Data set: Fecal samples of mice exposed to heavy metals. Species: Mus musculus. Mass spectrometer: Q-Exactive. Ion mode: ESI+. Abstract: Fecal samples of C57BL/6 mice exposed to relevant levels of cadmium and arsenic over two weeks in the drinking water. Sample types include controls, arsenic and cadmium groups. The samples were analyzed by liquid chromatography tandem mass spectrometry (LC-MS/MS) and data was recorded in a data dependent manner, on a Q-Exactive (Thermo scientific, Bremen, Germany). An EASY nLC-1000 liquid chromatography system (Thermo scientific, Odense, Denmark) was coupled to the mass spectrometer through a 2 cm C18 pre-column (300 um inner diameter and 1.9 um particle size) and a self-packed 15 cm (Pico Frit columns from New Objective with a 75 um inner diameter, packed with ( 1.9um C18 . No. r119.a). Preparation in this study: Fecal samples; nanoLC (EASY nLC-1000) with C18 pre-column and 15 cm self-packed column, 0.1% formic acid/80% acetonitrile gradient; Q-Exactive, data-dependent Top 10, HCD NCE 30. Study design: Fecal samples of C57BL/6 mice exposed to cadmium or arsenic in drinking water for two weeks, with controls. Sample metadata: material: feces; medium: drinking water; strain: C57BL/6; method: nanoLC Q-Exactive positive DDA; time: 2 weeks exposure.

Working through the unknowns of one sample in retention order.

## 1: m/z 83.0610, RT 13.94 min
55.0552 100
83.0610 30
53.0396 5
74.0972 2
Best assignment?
The ion is C4H7N2+. A better scan would help confirm this.

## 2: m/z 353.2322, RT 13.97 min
353.2328 100 C20H33O5+ (precursor)
335.2397 59
127.0758 32 C7H11O2+
123.0809 19 C8H11O+
109.0653 19 C7H9O+
125.0966 17 C8H13O+
157.1016 17 C12H13+
81.0707 17 C6H9+
95.0862 16 C7H11+
211.1490 15
221.1534 13
107.0861 13 C8H11+
159.1172 13 C12H15+
317.2164 12
What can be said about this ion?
Ion C20H33O5+, likely [M+H]+ of C20H32O5; structure open. Estimated probability 0.80.

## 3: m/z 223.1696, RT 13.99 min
149.0238 100
85.0291 58 C4H5O2+
95.0863 47 C7H11+
109.1018 46 C8H13+
139.1121 42 C9H15O+ (C5H8O lost)
223.1697 37 C14H23O2+ (precursor)
207.0323 36
149.1328 35 C11H17+ (C3H6O2 lost)
107.0862 34 C8H11+
121.1016 34 C9H13+
81.0707 34 C6H9+
205.1595 30 C14H21O+ (H2O lost)
187.1488 27 C14H19+ (2 H2O lost)
93.0705 22 C7H9+
Which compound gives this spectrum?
Ion C14H23O2+, likely [M+H]+ of C14H22O2; structure open. Estimated probability 0.90.

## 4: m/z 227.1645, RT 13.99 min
85.0656 100 C5H9O+
191.1072 73
123.0809 69 C8H11O+
149.0965 64 C10H13O+ (C3H10O2 lost)
209.1178 56
95.0862 52 C7H11+
121.1017 49 C9H13+
169.0864 49 C9H13O3+ (C4H10 lost)
131.0860 47 C10H11+ (C3H12O3 lost)
109.1018 46 C8H13+
167.1071 46 C10H15O2+ (C3H8O lost)
163.1121 40 C11H15O+ (C2H8O2 lost)
81.0707 37 C6H9+
107.0861 36 C8H11+
Identity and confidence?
Ion C13H23O3+, likely [M+H]+ of C13H22O3; structure open. Estimated probability 0.79.

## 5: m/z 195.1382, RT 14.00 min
177.0552 100
135.1172 40 C10H15+ (C2H4O2 lost)
145.0288 35
195.1387 34 C12H19O2+ (precursor)
93.0706 27 C7H9+
177.1278 26 C12H17O+ (H2O lost)
81.0707 25 C6H9+
149.1330 22 C11H17+ (CH2O2 lost)
107.0861 20 C8H11+ (C4H8O2 lost)
83.0500 19 C5H7O+
95.0863 18 C7H11+
121.1017 18 C9H13+ (C3H6O2 lost)
159.1171 13 C12H15+ (2 H2O lost)
177.1641 13
Which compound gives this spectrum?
The ion is C12H19O2+. Estimated probability 1.00.

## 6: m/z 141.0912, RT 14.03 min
95.0862 100 C7H11+ (CH2O2 lost)
83.0863 90 C6H11+ (C2H2O2 lost)
123.1173 89
81.0706 82 C6H9+ (C2H4O2 lost)
67.0551 44 C5H7+ (C3H6O2 lost)
141.0912 35 C8H13O2+ (precursor)
123.0810 35 C8H11O+ (H2O lost)
99.0811 31 C6H11O+ (C2H2O lost)
71.0500 26 C4H7O+ (C4H6O lost)
55.0553 26 C4H7+ (C4H6O2 lost)
95.0497 24 C6H7O+ (C2H6O lost)
57.0345 18 C3H5O+ (C5H8O lost)
97.0656 17 C6H9O+ (C2H4O lost)
57.0708 17 C4H9+ (C4H4O2 lost)
Which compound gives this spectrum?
Ion C8H13O2+, likely [M+H]+ of C8H12O2; structure open. Estimated probability 0.81.

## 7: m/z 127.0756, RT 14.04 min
81.0706 100 C6H9+ (CH2O2 lost)
109.1017 52
67.0551 36 C5H7+ (C2H4O2 lost)
109.0653 35 C7H9O+ (H2O lost)
85.0656 34 C5H9O+ (C2H2O lost)
127.0758 28 C7H11O2+ (precursor)
109.0289 26
71.0500 22 C4H7O+ (C3H4O lost)
57.0708 22 C4H9+ (C3H2O2 lost)
79.0550 20 C6H7+ (CH4O2 lost)
57.0344 20 C3H5O+ (C4H6O lost)
81.0342 17 C5H5O+ (C2H6O lost)
69.0707 16 C5H9+ (C2H2O2 lost)
99.0810 15 C6H11O+ (CO lost)
Best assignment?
Ion C7H11O2+, likely [M+H]+ of C7H10O2; structure open. Estimated probability 0.87.

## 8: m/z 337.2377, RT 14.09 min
163.0757 100 C10H11O2+
319.1913 68
301.1809 50
165.0914 30 C10H13O2+
139.1120 13 C9H15O+
283.1703 13
151.0756 12 C9H11O2+
203.1071 10
95.0862 10 C7H11+
109.1017 9 C8H13+
107.0861 8 C8H11+
135.0807 8 C9H11O+
121.1016 8 C9H13+
81.0706 8 C6H9+
Best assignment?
Ion C20H33O4+, likely [M+H]+ of C20H32O4; structure open. Estimated probability 0.81.

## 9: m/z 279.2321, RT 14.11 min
149.0237 100
95.0862 38 C7H11+
81.0706 37 C6H9+
109.1017 21 C8H13+
67.0551 21 C5H7+
57.0709 15 C4H9+
121.1017 14 C9H13+
261.2220 10 C18H29O+ (H2O lost)
279.2323 9 C18H31O2+ (precursor)
123.1172 9 C9H15+
107.0861 9 C8H11+
93.0706 9 C7H9+
135.1172 9 C10H15+
161.1329 9 C12H17+
Which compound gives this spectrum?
The ion is C18H31O2+. Estimated probability 1.00.

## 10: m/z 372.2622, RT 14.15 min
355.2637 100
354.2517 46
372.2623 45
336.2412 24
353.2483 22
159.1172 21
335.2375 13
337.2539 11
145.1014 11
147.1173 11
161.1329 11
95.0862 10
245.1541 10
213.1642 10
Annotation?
The ion is C24H35O3+. The selected precursor is its M+1 isotope peak.

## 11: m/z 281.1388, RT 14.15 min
147.0808 100 C10H11O+
123.0809 97 C8H11O+
245.1540 96
119.0861 91 C9H11+
95.0862 83 C7H11+
121.1016 62 C9H13+
219.1386 62 C14H19O2+ (CH2O3 lost)
109.1018 61 C8H13+
81.0706 59 C6H9+
137.0964 46 C9H13O+
263.1649 43
135.1172 41 C10H15+
163.1123 41 C11H15O+
165.0910 40 C10H13O2+
Which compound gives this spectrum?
Ion C15H21O5+, likely [M+H]+ of C15H20O5; structure open. Estimated probability 0.85.
Ranked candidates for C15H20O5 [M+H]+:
- Phaseic acid, CC(C=CC1(O)C2(C)COC1(C)CC(=O)C2)=CC(=O)O, p=0.17
- something else, p=0.83

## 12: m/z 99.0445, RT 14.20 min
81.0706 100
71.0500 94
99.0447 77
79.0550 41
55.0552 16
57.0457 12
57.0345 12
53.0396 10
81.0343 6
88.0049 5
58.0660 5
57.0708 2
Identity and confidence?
Ion C5H7O2+, likely [M+H]+ of C5H6O2; structure open.

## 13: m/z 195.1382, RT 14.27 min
177.0552 100
109.1018 59 C8H13+ (C4H6O2 lost)
135.1173 54 C10H15+ (C2H4O2 lost)
145.0288 53
149.1329 43 C11H17+ (CH2O2 lost)
93.0706 37 C7H9+
195.1382 36 C12H19O2+ (precursor)
57.0709 35 C4H9+
95.0862 33 C7H11+
111.0810 32 C7H11O+ (C5H8O lost)
167.1437 28 C11H19O+ (CO lost)
107.0861 24 C8H11+ (C4H8O2 lost)
79.0551 24 C6H7+
139.0758 23 C8H11O2+ (C4H8 lost)
Annotation?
The ion is C12H19O2+. Estimated probability 1.00.

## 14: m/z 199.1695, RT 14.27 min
158.1544 100
140.0472 52
69.0708 50 C5H9+
83.0863 34 C6H11+
163.1486 33 C12H19+ (2 H2O lost)
121.1017 33 C9H13+ (C3H10O2 lost)
81.0707 31 C6H9+
107.0861 31 C8H11+ (C4H12O2 lost)
95.0862 30 C7H11+
123.0811 23
93.0706 22 C7H9+
111.1174 22 C8H15+ (C4H8O2 lost)
97.1018 21 C7H13+
57.0709 19 C4H9+
What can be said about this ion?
Ion C12H23O2+, likely [M+H]+ of C12H22O2; structure open. Estimated probability 1.00.

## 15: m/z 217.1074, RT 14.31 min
173.0813 100 C8H13O4+ (C2H4O lost)
155.0706 97 C8H11O3+ (C2H6O2 lost)
111.0446 71 C6H7O2+
217.1072 63 C10H17O5+ (precursor)
89.0604 19 C4H9O2+
69.0708 16 C5H9+
101.0604 16 C5H9O2+
199.0969 13 C10H15O4+ (H2O lost)
111.1174 12 C8H15+
129.0551 12 C6H9O3+ (C4H8O2 lost)
83.0499 12 C5H7O+
83.0862 7 C6H11+
55.0551 7 C4H7+
158.1541 6
What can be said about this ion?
Tentatively Lactone G (AA-DEG), O=C1CCCCC(=O)OCCOCCO1 (C10H16O5, [M+H]+). Estimated probability 0.60.
Ranked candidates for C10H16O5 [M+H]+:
- Lactone G (AA-DEG), O=C1CCCCC(=O)OCCOCCO1, p=0.60
- something else, p=0.40

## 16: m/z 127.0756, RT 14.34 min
81.0706 100 C6H9+ (CH2O2 lost)
109.1017 69
109.0653 39 C7H9O+ (H2O lost)
67.0551 39 C5H7+ (C2H4O2 lost)
85.0655 38 C5H9O+ (C2H2O lost)
127.0757 30 C7H11O2+ (precursor)
69.0707 24 C5H9+ (C2H2O2 lost)
71.0500 22 C4H7O+ (C3H4O lost)
79.0549 21 C6H7+ (CH4O2 lost)
57.0709 20 C4H9+ (C3H2O2 lost)
57.0344 18 C3H5O+ (C4H6O lost)
81.0342 14 C5H5O+ (C2H6O lost)
109.0290 14
83.0499 12 C5H7O+ (C2H4O lost)
What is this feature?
Ion C7H11O2+, likely [M+H]+ of C7H10O2; structure open. Estimated probability 0.84.

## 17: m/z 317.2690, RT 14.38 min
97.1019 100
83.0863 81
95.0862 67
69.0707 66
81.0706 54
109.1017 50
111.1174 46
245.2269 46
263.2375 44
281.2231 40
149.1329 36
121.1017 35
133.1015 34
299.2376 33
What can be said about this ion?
Losses from the precursor: 3 H2O to 263.2375. Small ions: 111.1174 C8H15+, 109.1017 C8H13+, 97.1019 C7H13+, 95.0862 C7H11+, 83.0863 C6H11+, 81.0706 C6H9+, 69.0707 C5H9+. No confident formula. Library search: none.

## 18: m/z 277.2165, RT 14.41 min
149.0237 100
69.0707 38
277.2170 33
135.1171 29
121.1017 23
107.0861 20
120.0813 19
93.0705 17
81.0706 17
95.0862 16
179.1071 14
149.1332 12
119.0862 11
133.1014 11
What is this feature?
Small ions: 149.1332 C11H17+, 135.1171 C10H15+, 133.1014 C10H13+, 121.1017 C9H13+, 119.0862 C9H11+, 107.0861 C8H11+, 95.0862 C7H11+, 93.0705 C7H9+, 81.0706 C6H9+, 69.0707 C5H9+. No confident formula. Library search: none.

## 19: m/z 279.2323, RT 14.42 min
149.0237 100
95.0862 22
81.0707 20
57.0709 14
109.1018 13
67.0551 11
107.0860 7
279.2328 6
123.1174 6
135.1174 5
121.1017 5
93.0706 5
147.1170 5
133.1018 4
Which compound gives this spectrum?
The ion is C18H31O2+. Some main peaks are unassigned, so the spectrum may be mixed.

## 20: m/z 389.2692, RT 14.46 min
389.2698 100 C24H37O4+ (precursor)
353.2481 98 C24H33O2+ (2 H2O lost)
371.2589 64 C24H35O3+ (H2O lost)
335.2377 56 C24H31O+ (3 H2O lost)
95.0862 17 C7H11+
159.1174 13 C12H15+
175.1119 13 C12H15O+
145.1013 12 C11H13+
147.1171 12 C11H15+
135.1171 12 C10H15+
109.1017 12 C8H13+
107.0862 11 C8H11+
121.1017 11 C9H13+
81.0707 11 C6H9+
What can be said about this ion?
Ion C24H37O4+, likely [M+H]+ of C24H36O4; structure open. A better scan would help confirm this. Estimated probability 0.77.
Ranked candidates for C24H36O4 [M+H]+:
- 3beta-Hydroxy-7-oxochol-5-en-24-oic Acid, CC(CCC(=O)O)C1CCC2C3C(=O)C=C4CC(O)CCC4(C)C3CCC12C, p=0.07
- 6beta-Hydroxy-3-oxochol-4-en-24-oic Acid, CC(CCC(=O)O)C1CCC2C3CC(O)C4=CC(=O)CCC4(C)C3CCC12C, p=0.05
- something else, p=0.88

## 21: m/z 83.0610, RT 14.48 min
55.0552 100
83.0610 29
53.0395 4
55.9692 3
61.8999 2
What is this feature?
The ion is C4H7N2+. A better scan would help confirm this.

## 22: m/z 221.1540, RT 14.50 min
203.1799 100
177.1642 96 C13H21+ (CO2 lost)
95.0862 44 C7H11+
109.1017 38 C8H13+
147.1172 36 C11H15+ (C3H6O2 lost)
161.1328 33 C12H17+ (C2H4O2 lost)
119.0860 31 C9H11+
107.0861 27 C8H11+
133.1016 26 C10H13+ (C4H8O2 lost)
121.1016 23 C9H13+
105.0704 22 C8H9+
175.1486 19 C13H19+ (CH2O2 lost)
81.0706 15 C6H9+
221.1559 12 C14H21O2+ (precursor)
Best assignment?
The ion is C14H21O2+. Estimated probability 1.00.

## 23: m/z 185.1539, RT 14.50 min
117.9802 100
83.0863 53 C6H11+
69.0708 52 C5H9+
107.0862 42 C8H11+ (C3H10O2 lost)
93.0706 37 C7H9+ (C4H12O2 lost)
121.1018 37 C9H13+ (C2H8O2 lost)
149.1329 37 C11H17+ (2 H2O lost)
114.9567 32
116.9725 32
81.0706 28 C6H9+
109.1017 27 C8H13+ (C3H8O2 lost)
97.0654 27 C6H9O+ (C5H12O lost)
167.1434 27 C11H19O+ (H2O lost)
123.1173 24 C9H15+ (C2H6O2 lost)
Identity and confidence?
Ion C11H21O2+, likely [M+H]+ of C11H20O2; structure open. Estimated probability 0.95.

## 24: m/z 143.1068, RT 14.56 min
97.1018 100 C7H13+ (CH2O2 lost)
55.0552 85 C4H7+ (C4H8O2 lost)
83.0863 77 C6H11+ (C2H4O2 lost)
69.0707 63 C5H9+ (C3H6O2 lost)
85.0655 57 C5H9O+ (C3H6O lost)
97.0654 53 C6H9O+ (C2H6O lost)
125.0965 45 C8H13O+ (H2O lost)
125.0601 28
143.1068 27 C8H15O2+ (precursor)
71.0500 23 C4H7O+ (C4H8O lost)
107.0861 23 C8H11+ (2 H2O lost)
83.0500 22 C5H7O+ (C3H8O lost)
125.0712 19
81.0706 17 C6H9+ (C2H6O2 lost)
What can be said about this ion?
Ion C8H15O2+, likely [M+H]+ of C8H14O2; structure open. Estimated probability 0.83.

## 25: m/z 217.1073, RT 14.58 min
173.0813 100 C8H13O4+ (C2H4O lost)
155.0706 91 C8H11O3+ (C2H6O2 lost)
111.0446 74 C6H7O2+
217.1074 63 C10H17O5+ (precursor)
89.0604 21 C4H9O2+
69.0708 17 C5H9+
101.0603 14 C5H9O2+
163.1487 14
111.1174 13 C8H15+
129.0549 12 C6H9O3+ (C4H8O2 lost)
199.0968 12 C10H15O4+ (H2O lost)
83.0863 12 C6H11+
95.0862 10 C7H11+
83.0499 10 C5H7O+
Identity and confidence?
Ion C10H17O5+, likely [M+H]+ of C10H16O5; structure open. Estimated probability 0.71.
Ranked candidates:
- Lactone G (AA-DEG), O=C1CCCCC(=O)OCCOCCO1 as [M+H]+, p=0.30
- bis(2-hydroxyethyl) hexanedioate, O=C(CCCCC(=O)OCCO)OCCO as [M+H-H2O]+, p=0.10
- 6-[2-(2-hydroxyethoxy)ethoxy]-6-oxohexanoic acid, O=C(O)CCCCC(=O)OCCOCCO as [M+H-H2O]+, p=0.09
- something else, p=0.51

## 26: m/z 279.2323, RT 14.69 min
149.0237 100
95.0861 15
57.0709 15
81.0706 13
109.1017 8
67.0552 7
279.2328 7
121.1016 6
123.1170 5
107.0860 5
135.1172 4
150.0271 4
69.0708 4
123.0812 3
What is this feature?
The ion is C18H31O2+. Some main peaks are unassigned, so the spectrum may be mixed.

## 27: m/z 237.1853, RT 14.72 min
191.1436 100 C13H19O+ (C2H6O lost)
219.1386 40
95.0862 20 C7H11+
109.1018 20 C8H13+
81.0707 17 C6H9+
179.1072 15 C11H15O2+ (C4H10 lost)
193.1595 15 C13H21O+ (C2H4O lost)
107.0861 14 C8H11+
109.0653 13 C7H9O+
121.1016 12 C9H13+
177.1278 11 C12H17O+ (C3H8O lost)
137.0964 10 C9H13O+
237.1854 10 C15H25O2+ (precursor)
201.1279 10
Annotation?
Ion C15H25O2+, likely [M+H]+ of C15H24O2; structure open. Estimated probability 0.77.

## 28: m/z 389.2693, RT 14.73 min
353.2484 100 C24H33O2+ (2 H2O lost)
389.2700 78 C24H37O4+ (precursor)
371.2585 66 C24H35O3+ (H2O lost)
335.2380 53 C24H31O+ (3 H2O lost)
97.0655 26 C6H9O+
109.0653 23 C7H9O+
95.0863 17 C7H11+
159.1174 13 C12H15+
81.0706 13 C6H9+
133.1016 12 C10H13+
317.2277 12 C24H29+ (H8O4 lost)
147.1171 11 C11H15+
109.1018 11 C8H13+
121.1017 11 C9H13+
Annotation?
Likely 7alpha-hydroxy-3-oxochol-4-en-24-oate, CC(CCC(=O)O)C1CCC2C3C(O)CC4=CC(=O)CCC4(C)C3CCC12C or a close isomer (C24H36O4, [M+H]+). Likely class: Steroids and steroid derivatives. Estimated probability 0.80.
Ranked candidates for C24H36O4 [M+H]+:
- 7alpha-hydroxy-3-oxochol-4-en-24-oate, CC(CCC(=O)O)C1CCC2C3C(O)CC4=CC(=O)CCC4(C)C3CCC12C, p=0.43
- 6beta-Hydroxy-3-oxochol-4-en-24-oic Acid, CC(CCC(=O)O)C1CCC2C3CC(O)C4=CC(=O)CCC4(C)C3CCC12C, p=0.05
- CC(CCC(=O)O)C1CCC2C3CCC4=CC(=O)CCC4(C)C3(O)CCC12C, p=0.04
- something else, p=0.48

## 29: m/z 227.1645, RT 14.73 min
85.0655 100 C5H9O+
191.1072 85
111.0810 84 C7H11O+
169.0864 81 C9H13O3+ (C4H10 lost)
121.1017 76 C9H13+
57.0709 72 C4H9+
95.0862 72 C7H11+
209.1176 71
109.1018 71 C8H13+
69.0708 69 C5H9+
107.0861 66 C8H11+
135.1172 66 C10H15+ (C3H8O3 lost)
209.1539 64 C13H21O2+ (H2O lost)
123.0810 59 C8H11O+
Best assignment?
Ion C13H23O3+, likely [M+H]+ of C13H22O3; structure open. Estimated probability 0.77.
